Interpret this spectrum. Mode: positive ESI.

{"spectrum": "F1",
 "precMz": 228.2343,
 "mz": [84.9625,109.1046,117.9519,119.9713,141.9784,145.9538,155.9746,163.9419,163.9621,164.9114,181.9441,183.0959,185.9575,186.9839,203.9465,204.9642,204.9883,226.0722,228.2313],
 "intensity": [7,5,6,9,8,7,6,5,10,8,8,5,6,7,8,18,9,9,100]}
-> Ion formula probably C14H30NO+. The call may need more than this one scan. tR 4.8 min.

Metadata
Sample origin: Mus musculus
Instrument: Bruker impact HD (Q-TOF)
This injection: time: embryonic day 17.5; material: serum
Project: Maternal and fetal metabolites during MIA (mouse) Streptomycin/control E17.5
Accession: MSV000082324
